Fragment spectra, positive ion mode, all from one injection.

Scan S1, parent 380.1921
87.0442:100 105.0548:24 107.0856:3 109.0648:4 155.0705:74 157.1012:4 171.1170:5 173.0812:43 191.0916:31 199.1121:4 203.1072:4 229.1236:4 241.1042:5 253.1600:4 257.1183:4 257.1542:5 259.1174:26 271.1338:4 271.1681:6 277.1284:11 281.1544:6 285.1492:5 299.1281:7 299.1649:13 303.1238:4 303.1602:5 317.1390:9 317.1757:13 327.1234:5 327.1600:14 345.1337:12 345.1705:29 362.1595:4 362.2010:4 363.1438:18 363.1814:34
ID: [M+NH4]+ of C16H26O9; a weak lead is CC(O)CC(=O)OC(C)CC(=O)OC(C)CC(=O)OC(C)CC(=O)O or something close to it. Likely class: Carboxylic acids and derivatives. A better scan would help confirm this. Retention 6.3 min.
Peaks:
- 277.1284 C12H21O7+
- 259.1174 C12H19O6+
- 191.0916 C8H15O5+
- 173.0812 C8H13O4+
- 171.1170 C13H15+
- 157.1012 C12H13+
- 155.0705 C8H11O3+
- 105.0548 C4H9O3+
- 87.0442 C4H7O2+
Ranked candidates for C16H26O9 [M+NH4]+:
- CC(O)CC(=O)OC(C)CC(=O)OC(C)CC(=O)OC(C)CC(=O)O (30%)
- other (70%)

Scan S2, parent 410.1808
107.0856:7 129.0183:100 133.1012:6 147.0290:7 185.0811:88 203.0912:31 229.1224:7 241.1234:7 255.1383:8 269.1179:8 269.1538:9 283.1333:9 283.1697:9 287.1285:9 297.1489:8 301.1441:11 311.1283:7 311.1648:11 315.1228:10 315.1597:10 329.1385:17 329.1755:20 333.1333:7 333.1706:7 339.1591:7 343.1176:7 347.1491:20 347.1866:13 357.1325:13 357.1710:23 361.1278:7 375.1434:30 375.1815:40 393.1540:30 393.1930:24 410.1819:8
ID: Ion C20H28NO8+, likely [M+NH4]+ of C20H24O8; structure open. Retention 6.4 min.
Peaks:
- 410.1819 C20H28NO8+ precursor
- 393.1540 C20H25O8+ loss of NH3
- 375.1434 C20H23O7+ loss of H2O + NH3
- 361.1278 C19H21O7+ loss of CH7NO
- 357.1325 C20H21O6+ loss of 2 H2O + NH3
- 347.1491 C19H23O6+ loss of CH5NO2
- 343.1176 C19H19O6+ loss of CH9NO2
- 333.1706 C19H25O5+ loss of CH3NO3
- 333.1333 C18H21O6+ loss of C2H7NO2
- 329.1385 C19H21O5+ loss of CH7NO3
- 315.1597 C19H23O4+ loss of CH5NO4
- 315.1228 C18H19O5+ loss of C2H9NO3
- 311.1283 C19H19O4+ loss of CH9NO4
- 301.1441 C18H21O4+
- 297.1489 C19H21O3+
- 287.1285 C17H19O4+
- 283.1697 C19H23O2+
- 283.1333 C18H19O3+
- 269.1538 C18H21O2+
- 269.1179 C17H17O3+
- 255.1383 C17H19O2+
- 241.1234 C16H17O2+
- 229.1224 C15H17O2+
- 203.0912 C9H15O5+
- 185.0811 C9H13O4+
- 147.0290 C5H7O5+
- 133.1012 C10H13+
- 129.0183 C5H5O4+
- 107.0856 C8H11+

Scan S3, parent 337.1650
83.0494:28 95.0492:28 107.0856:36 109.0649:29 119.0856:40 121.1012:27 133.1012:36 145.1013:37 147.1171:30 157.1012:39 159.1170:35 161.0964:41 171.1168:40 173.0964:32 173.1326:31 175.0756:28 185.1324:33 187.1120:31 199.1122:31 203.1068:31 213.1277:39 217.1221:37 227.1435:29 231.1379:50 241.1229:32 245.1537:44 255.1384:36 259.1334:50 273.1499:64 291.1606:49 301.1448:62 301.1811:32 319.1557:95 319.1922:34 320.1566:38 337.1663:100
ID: Ion C18H25O6+, likely [M+H]+ of C18H24O6; structure open. Retention 6.4 min.
Peaks:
- 337.1663 C18H25O6+ precursor
- 259.1334 C16H19O3+ loss of C2H6O3
- 255.1384 C17H19O2+ loss of CH6O4
- 245.1537 C16H21O2+ loss of C2H4O4
- 241.1229 C16H17O2+ loss of C2H8O4
- 231.1379 C15H19O2+
- 227.1435 C16H19O+
- 217.1221 C14H17O2+
- 213.1277 C15H17O+
- 203.1068 C13H15O2+
- 199.1122 C14H15O+
- 187.1120 C13H15O+
- 185.1324 C14H17+
- 175.0756 C11H11O2+
- 173.1326 C13H17+
- 173.0964 C12H13O+
- 171.1168 C13H15+
- 161.0964 C11H13O+
- 159.1170 C12H15+
- 157.1012 C12H13+
- 147.1171 C11H15+
- 145.1013 C11H13+
- 133.1012 C10H13+
- 121.1012 C9H13+
- 119.0856 C9H11+
- 109.0649 C7H9O+
- 107.0856 C8H11+
- 95.0492 C6H7O+
- 83.0494 C5H7O+

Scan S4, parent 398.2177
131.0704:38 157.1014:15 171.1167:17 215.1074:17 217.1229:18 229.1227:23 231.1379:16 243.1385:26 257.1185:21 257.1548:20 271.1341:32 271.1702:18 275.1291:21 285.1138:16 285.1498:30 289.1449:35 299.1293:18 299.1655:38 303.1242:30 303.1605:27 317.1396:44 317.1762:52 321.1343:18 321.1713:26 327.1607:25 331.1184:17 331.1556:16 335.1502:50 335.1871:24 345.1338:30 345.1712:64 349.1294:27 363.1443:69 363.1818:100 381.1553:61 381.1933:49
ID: Ion C20H32NO7+, likely [M+NH4]+ of C20H28O7; structure open. Retention 6.4 min.

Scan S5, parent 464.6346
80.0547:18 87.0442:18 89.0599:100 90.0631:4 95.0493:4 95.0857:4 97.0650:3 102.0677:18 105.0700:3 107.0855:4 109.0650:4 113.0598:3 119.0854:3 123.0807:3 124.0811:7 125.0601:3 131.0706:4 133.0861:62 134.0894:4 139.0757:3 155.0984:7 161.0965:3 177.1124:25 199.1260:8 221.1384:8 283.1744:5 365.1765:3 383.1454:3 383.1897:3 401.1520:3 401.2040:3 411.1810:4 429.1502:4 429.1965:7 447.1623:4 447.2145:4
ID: Fragments with one fitting formula: 133.0861 C6H13O3+, 89.0599 C4H9O2+, 87.0442 C4H7O2+. Retention 6.2 min.

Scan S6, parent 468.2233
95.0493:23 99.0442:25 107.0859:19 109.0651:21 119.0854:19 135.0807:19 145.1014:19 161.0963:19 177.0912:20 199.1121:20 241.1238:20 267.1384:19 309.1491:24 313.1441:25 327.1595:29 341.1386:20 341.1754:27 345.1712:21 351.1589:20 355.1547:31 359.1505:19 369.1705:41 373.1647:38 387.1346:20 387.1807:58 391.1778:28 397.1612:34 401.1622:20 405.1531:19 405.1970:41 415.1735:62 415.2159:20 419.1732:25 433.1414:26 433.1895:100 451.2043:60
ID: Ion C23H34NO9+, likely [M+NH4]+ of C23H30O9; structure open. Retention 6.4 min.
Peaks:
- 387.1807 C22H27O6+ loss of CH7NO3
- 373.1647 C21H25O6+ loss of C2H9NO3
- 369.1705 C22H25O5+ loss of CH9NO4
- 359.1505 C20H23O6+
- 355.1547 C21H23O5+
- 351.1589 C22H23O4+
- 345.1712 C20H25O5+
- 341.1754 C21H25O4+
- 341.1386 C20H21O5+
- 327.1595 C20H23O4+
- 309.1491 C20H21O3+
- 199.1121 C14H15O+
- 177.0912 C11H13O2+
- 161.0963 C11H13O+
- 145.1014 C11H13+
- 135.0807 C9H11O+
- 119.0854 C9H11+
- 109.0651 C7H9O+
- 107.0859 C8H11+
- 99.0442 C5H7O2+
- 95.0493 C6H7O+

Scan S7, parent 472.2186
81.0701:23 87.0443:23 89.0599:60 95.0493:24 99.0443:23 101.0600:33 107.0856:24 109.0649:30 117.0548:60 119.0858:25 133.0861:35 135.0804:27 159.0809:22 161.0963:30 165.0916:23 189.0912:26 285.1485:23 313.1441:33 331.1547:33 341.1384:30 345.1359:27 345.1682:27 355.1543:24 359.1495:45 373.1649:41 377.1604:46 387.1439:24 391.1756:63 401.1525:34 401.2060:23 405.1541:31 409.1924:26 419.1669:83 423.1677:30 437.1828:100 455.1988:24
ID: The ion is C22H34NO10+. Retention 6.2 min.
Peaks:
- 405.1541 C21H25O8+ loss of CH9NO2
- 401.2060 C19H31NO8+•
- 391.1756 C21H27O7+ loss of CH7NO3
- 387.1439 C21H23O7+ loss of CH11NO3
- 377.1604 C20H25O7+ loss of C2H9NO3
- 373.1649 C21H25O6+ loss of CH9NO4
- 359.1495 C20H23O6+
- 355.1543 C21H23O5+
- 341.1384 C20H21O5+
- 331.1547 C19H23O5+
- 313.1441 C19H21O4+
- 189.0912 C12H13O2+
- 165.0916 C10H13O2+
- 161.0963 C11H13O+
- 159.0809 C11H11O+
- 135.0804 C9H11O+
- 133.0861 C6H13O3+
- 119.0858 C9H11+
- 117.0548 C5H9O3+
- 109.0649 C7H9O+
- 107.0856 C8H11+
- 101.0600 C5H9O2+
- 99.0443 C5H7O2+
- 95.0493 C6H7O+
- 89.0599 C4H9O2+
- 87.0443 C4H7O2+
- 81.0701 C6H9+

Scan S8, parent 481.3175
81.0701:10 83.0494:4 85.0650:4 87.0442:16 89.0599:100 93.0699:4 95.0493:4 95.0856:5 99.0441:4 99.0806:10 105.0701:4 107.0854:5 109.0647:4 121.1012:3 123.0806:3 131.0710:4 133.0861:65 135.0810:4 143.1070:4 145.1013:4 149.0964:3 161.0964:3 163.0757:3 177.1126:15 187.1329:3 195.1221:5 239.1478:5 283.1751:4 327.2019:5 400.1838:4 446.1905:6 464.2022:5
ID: Fragments with one fitting formula: 133.0861 C6H13O3+, 99.0806 C6H11O+, 89.0599 C4H9O2+, 87.0442 C4H7O2+, 81.0701 C6H9+. Ranked ion formulas (unconfirmed): C27H45O7+ 0.17. Retention 6.3 min.

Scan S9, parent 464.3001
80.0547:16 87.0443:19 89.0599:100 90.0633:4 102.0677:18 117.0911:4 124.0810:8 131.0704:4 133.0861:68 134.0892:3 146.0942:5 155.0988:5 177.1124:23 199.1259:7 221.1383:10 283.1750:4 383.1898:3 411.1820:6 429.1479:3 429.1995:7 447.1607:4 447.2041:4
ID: Fragments with one fitting formula: 133.0861 C6H13O3+, 89.0599 C4H9O2+, 87.0443 C4H7O2+. Ranked ion formulas (unconfirmed): C26H42NO6+ 0.10. Retention 6.2 min.

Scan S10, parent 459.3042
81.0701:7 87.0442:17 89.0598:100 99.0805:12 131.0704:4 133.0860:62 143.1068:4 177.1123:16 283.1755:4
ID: Fragments with one fitting formula: 133.0860 C6H13O3+, 99.0805 C6H11O+, 89.0598 C4H9O2+, 87.0442 C4H7O2+, 81.0701 C6H9+. Retention 6.1 min.

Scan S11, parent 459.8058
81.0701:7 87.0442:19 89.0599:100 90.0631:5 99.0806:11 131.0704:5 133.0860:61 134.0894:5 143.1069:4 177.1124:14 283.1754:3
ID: Fragments with one fitting formula: 133.0860 C6H13O3+, 99.0806 C6H11O+, 89.0599 C4H9O2+, 87.0442 C4H7O2+, 81.0701 C6H9+. Retention 6.1 min.

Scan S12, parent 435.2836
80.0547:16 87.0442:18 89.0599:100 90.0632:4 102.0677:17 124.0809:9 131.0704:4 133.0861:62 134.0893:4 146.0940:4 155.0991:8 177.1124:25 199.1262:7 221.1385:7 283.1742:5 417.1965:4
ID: Fragments with one fitting formula: 133.0861 C6H13O3+, 89.0599 C4H9O2+, 87.0442 C4H7O2+. Retention 6.0 min.

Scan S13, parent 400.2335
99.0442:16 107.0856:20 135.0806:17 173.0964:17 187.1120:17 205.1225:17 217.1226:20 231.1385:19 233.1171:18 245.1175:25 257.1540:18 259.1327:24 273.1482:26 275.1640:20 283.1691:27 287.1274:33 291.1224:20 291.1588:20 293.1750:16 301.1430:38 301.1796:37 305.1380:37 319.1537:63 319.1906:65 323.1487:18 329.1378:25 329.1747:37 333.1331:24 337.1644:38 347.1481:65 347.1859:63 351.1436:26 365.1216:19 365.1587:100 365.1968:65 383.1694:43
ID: Ion C20H34NO7+, likely [M+NH4]+ of C20H30O7; structure open. Retention 6.1 min.
Peaks:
- 365.1968 C20H29O6+ loss of H2O + NH3
- 347.1859 C20H27O5+ loss of 2 H2O + NH3
- 337.1644 C18H25O6+ loss of C2H9NO
- 329.1747 C20H25O4+ loss of H9NO3
- 323.1487 C17H23O6+ loss of C3H11NO
- 319.1906 C19H27O4+ loss of CH7NO3
- 319.1537 C18H23O5+ loss of C2H11NO2
- 305.1380 C17H21O5+ loss of C3H13NO2
- 301.1796 C19H25O3+ loss of CH9NO4
- 301.1430 C18H21O4+ loss of C2H13NO3
- 293.1750 C17H25O4+
- 291.1588 C17H23O4+
- 287.1274 C17H19O4+
- 283.1691 C19H23O2+
- 275.1640 C17H23O3+
- 273.1482 C17H21O3+
- 257.1540 C17H21O2+
- 217.1226 C14H17O2+
- 205.1225 C13H17O2+
- 187.1120 C13H15O+
- 173.0964 C12H13O+
- 135.0806 C9H11O+
- 107.0856 C8H11+
- 99.0442 C5H7O2+

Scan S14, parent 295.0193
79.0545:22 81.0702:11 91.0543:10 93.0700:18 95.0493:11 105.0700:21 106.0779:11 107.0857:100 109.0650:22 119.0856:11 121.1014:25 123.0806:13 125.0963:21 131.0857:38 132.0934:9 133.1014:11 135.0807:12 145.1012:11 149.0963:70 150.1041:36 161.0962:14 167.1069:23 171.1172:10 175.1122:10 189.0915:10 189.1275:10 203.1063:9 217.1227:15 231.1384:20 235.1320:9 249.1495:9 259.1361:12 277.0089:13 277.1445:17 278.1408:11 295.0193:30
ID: Losses from the precursor: H2O to 277.0089. Fragments with one fitting formula: 93.0700 C7H9+, 91.0543 C7H7+, 81.0702 C6H9+, 79.0545 C6H7+. Retention 6.3 min.

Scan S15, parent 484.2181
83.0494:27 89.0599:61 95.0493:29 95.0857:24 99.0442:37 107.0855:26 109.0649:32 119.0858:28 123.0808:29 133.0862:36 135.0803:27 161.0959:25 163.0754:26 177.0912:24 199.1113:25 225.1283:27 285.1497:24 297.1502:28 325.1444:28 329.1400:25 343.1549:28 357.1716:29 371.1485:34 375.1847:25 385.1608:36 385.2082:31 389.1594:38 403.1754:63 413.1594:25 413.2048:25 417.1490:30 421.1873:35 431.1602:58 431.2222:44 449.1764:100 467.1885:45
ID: The ion is C23H34NO10+. Retention 6.4 min.
Peaks:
- 421.1873 C22H29O8+ loss of CH5NO2
- 413.2048 C20H31NO8+•
- 413.1594 C23H25O7+ loss of H9NO3
- 403.1754 C22H27O7+ loss of CH7NO3
- 389.1594 C21H25O7+ loss of C2H9NO3
- 371.1485 C21H23O6+
- 343.1549 C20H23O5+
- 325.1444 C20H21O4+
- 285.1497 C18H21O3+
- 225.1283 C16H17O+
- 199.1113 C14H15O+
- 177.0912 C11H13O2+
- 163.0754 C10H11O2+
- 161.0959 C11H13O+
- 135.0803 C9H11O+
- 133.0862 C6H13O3+
- 123.0808 C8H11O+
- 119.0858 C9H11+
- 109.0649 C7H9O+
- 107.0855 C8H11+
- 99.0442 C5H7O2+
- 95.0857 C7H11+
- 95.0493 C6H7O+
- 89.0599 C4H9O2+
- 83.0494 C5H7O+

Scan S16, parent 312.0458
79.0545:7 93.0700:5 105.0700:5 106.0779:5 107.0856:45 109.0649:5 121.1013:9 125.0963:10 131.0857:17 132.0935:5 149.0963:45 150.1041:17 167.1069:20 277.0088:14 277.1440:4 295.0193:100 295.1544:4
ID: Losses from the precursor: NH3 to 295.0193, H2O + NH3 to 277.0088. Ranked ion formulas (unconfirmed): C13H15NO4PS+ 0.62; C14H15ClNO3S+ 0.20. If C13H15NO4PS+: main product ions: 295.0193 C13H12O4PS+, 277.0088 C13H10O3PS+, 149.0963 C10H13O+, 131.0857 C10H11+, 121.1013 C9H13+, 109.0649 C7H9O+, 107.0856 C8H11+, 105.0700 C8H9+, 93.0700 C7H9+, 79.0545 C6H7+. Retention 6.2 min.

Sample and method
Source given for the study: environmental samples
Instrument: Q Exactive
Study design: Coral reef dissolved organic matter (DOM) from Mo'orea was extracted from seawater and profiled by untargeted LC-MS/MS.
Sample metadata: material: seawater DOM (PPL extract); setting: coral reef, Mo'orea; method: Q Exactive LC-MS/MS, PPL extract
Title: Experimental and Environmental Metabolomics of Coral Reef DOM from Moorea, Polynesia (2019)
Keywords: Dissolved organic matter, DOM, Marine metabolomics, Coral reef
